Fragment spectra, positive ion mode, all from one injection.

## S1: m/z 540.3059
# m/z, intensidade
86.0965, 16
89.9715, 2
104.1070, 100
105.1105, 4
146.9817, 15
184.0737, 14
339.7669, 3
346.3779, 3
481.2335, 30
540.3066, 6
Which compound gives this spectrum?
Neutral losses: C3H9N to 481.2335. Likely formula C26H48NO7P ([M+Na]+, ion C26H48NNaO7P+). (p = 0.97). Retention time: 348 s.

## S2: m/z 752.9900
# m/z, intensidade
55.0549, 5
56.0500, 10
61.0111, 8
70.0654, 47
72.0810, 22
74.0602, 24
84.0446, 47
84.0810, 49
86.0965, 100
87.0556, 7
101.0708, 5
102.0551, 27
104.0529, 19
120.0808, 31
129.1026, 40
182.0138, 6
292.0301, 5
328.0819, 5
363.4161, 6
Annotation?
By mass alone: 86.0965 C5H12N+, 84.0810 C5H10N+, 84.0446 C4H6NO+. Formula: undetermined. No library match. Retention time: 350 s.

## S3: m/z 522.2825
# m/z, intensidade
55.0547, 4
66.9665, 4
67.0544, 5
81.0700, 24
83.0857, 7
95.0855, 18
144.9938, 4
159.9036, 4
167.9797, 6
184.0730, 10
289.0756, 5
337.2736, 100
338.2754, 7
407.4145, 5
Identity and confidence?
Ion formula probably C24H45NO9P+. Likely class: Glycerophospholipids. (p = 0.85). Retention time: 351 s.

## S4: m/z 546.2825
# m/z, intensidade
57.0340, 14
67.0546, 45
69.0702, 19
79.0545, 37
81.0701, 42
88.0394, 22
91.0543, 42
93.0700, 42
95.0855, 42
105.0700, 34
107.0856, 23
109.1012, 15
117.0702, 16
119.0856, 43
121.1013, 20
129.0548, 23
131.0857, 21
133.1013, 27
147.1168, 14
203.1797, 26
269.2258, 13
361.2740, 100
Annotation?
A weak lead: LPS 20:4, C26H44NO9P, [M+H]+. (p = 0.54). Retention time: 352 s.

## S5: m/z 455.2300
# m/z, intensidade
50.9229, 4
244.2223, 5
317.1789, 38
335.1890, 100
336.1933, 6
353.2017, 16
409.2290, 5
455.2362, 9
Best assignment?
Candidate ion formulas, none certain: C20H41O7P2+ 0.13. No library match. Retention time: 352 s.

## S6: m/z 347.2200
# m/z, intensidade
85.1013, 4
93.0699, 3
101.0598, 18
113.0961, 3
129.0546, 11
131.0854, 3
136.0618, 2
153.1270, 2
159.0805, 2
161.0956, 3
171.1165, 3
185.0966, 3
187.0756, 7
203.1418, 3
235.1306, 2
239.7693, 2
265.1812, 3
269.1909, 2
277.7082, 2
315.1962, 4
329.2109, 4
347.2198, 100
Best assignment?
Neutral losses: H2O to 329.2109. By mass alone: 129.0546 C6H9O3+, 101.0598 C5H9O2+, 85.1013 C6H13+. Candidate ion formulas, none certain: C19H32NaO4+ 0.13. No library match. Retention time: 353 s.

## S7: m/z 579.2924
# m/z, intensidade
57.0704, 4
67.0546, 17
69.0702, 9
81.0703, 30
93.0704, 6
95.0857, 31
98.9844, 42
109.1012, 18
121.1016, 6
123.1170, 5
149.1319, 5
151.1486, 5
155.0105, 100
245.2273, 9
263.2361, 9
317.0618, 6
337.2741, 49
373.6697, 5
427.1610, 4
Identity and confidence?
Ion formula probably C27H48O11P+. (p = 0.81). Retention time: 355 s.

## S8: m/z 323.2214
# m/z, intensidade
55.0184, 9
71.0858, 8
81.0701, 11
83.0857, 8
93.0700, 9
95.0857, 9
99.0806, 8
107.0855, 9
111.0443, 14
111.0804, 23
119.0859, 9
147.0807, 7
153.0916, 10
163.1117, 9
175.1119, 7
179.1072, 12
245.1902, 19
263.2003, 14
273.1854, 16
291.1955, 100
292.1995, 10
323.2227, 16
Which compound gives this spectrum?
Neutral losses: CH4O to 291.1955, C2H4O2 to 263.2003. Likely formula C19H30O4 ([M+H]+, ion C19H31O4+). Likely class: Fatty Acyls. (p = 0.80). Retention time: 355 s.

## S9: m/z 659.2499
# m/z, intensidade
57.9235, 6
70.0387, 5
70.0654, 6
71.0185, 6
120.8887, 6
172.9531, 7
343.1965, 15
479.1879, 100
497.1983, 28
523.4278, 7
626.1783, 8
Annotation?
Neutral losses: C6H10O5 to 497.1983, C6H12O6 to 479.1879. By mass alone: 70.0654 C4H8N+. Formula: undetermined. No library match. Retention time: 356 s.

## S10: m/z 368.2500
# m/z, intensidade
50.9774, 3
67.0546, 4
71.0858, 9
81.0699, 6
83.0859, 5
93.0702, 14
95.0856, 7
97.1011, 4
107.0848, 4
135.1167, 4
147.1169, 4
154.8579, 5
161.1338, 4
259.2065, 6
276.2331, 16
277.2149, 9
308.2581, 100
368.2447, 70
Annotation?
Ion formula probably C21H35O5+. The selected precursor is its M+1 isotope peak. Retention time: 356 s.

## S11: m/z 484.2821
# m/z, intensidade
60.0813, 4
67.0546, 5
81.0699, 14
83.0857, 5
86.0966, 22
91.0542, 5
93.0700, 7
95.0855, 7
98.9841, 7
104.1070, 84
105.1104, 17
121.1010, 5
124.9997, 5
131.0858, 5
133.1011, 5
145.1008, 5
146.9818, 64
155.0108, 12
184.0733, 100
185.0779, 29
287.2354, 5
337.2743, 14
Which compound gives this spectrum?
By mass alone: 104.1070 C5H14NO+, 86.0966 C5H12N+, 81.0699 C6H9+. Formula: undetermined. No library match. Retention time: 357 s.

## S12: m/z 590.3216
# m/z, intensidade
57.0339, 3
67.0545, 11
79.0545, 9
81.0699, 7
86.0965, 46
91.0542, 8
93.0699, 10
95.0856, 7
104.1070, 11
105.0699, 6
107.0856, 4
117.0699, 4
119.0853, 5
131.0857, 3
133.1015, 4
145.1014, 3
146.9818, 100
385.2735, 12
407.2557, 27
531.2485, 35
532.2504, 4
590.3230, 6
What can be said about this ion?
Neutral losses: C3H9N to 531.2485. A weak lead: LPC 22:6, C30H50NO7P, [M+Na]+. (p = 0.60). Retention time: 359 s.

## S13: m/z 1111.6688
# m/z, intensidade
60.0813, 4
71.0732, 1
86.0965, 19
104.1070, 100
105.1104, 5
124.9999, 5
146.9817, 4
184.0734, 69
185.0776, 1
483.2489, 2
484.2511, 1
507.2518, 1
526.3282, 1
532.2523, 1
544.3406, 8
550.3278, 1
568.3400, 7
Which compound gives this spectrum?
By mass alone: 104.1070 C5H14NO+, 86.0965 C5H12N+. Formula: undetermined. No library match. Retention time: 363 s.

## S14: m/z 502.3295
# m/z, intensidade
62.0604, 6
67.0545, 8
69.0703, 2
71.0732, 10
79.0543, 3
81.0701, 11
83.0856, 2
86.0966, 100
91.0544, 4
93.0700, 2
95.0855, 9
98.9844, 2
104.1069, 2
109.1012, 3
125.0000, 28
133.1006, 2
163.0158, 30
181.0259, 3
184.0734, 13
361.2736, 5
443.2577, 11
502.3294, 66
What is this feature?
Neutral losses: C3H9N to 443.2577. Likely formula C26H48NO6P ([M+H]+, ion C26H49NO6P+). Likely class: Glycerophospholipids. (p = 0.73). Retention time: 364 s.

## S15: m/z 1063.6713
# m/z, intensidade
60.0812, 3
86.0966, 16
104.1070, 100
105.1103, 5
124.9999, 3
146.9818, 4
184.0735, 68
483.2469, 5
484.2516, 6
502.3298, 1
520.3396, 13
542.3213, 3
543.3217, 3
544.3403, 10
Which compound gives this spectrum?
A weak lead: LPC 19:3, C27H50NO7P, [2M+H]+. Another ion of the same compound would help confirm this. (p = 0.61). Retention time: 364 s.

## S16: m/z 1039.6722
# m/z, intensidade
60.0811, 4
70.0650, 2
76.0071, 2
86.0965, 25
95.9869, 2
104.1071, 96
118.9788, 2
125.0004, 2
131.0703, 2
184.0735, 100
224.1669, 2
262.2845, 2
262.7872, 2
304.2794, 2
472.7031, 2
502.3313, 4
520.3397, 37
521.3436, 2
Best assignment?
Ion formula probably C52H101N2O14P2+. (p = 0.80). Retention time: 365 s.

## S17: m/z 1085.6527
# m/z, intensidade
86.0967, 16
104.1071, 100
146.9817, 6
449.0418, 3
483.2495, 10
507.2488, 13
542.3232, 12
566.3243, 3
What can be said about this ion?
Ion formula probably C54H100N2NaO14P2+. (p = 0.64). Retention time: 365 s.

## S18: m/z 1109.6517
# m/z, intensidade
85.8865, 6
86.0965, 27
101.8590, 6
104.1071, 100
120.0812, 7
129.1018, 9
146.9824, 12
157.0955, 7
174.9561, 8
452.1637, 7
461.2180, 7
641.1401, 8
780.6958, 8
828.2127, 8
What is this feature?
Probably LPC 20:4, C28H50NO7P, as [2M+Na]+. Another ion of the same compound would help confirm this. (p = 0.80). Retention time: 365 s.

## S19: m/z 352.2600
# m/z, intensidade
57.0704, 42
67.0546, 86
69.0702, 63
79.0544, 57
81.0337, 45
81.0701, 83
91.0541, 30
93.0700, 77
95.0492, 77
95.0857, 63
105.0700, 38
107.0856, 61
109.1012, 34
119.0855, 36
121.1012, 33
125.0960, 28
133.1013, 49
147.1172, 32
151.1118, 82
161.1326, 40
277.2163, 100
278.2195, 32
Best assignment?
By mass alone: 151.1118 C10H15O+, 81.0701 C6H9+, 67.0546 C5H7+. Candidate ion formulas, none certain: C19H34N3O3+ 0.46. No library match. Retention time: 365 s.

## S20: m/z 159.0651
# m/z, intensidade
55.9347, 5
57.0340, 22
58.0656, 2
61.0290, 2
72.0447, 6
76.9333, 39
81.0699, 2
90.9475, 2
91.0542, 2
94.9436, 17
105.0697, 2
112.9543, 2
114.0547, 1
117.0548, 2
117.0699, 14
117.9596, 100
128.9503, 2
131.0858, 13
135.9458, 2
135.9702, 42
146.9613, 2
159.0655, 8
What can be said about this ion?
Ion formula probably C7H11O4+. A better scan would help confirm this. Some main peaks are unassigned, so the spectrum may be mixed. Retention time: 367 s.

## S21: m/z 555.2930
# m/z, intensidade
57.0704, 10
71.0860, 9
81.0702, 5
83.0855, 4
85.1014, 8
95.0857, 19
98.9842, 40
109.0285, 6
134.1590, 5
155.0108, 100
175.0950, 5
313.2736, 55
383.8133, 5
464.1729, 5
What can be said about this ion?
A weak lead: LPI 16:0, C25H49O12P, [M+H-H2O]+. (p = 0.64). Retention time: 369 s.

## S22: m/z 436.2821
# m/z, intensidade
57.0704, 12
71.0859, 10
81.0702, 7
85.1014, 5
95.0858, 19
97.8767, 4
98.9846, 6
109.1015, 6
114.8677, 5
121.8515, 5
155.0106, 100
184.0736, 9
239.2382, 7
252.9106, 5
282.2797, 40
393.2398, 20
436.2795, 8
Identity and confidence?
Probably LPE 16:0, C21H44NO7P, as [M+H-H2O]+. (p = 0.73). Retention time: 369 s.

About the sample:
Source: Mus musculus
MS platform: Q Exactive
Method: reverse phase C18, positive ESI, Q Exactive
Extract: methanol-water (1:1)
Material: pancreas
Project: ABX 3D Mouse Plates 1-16
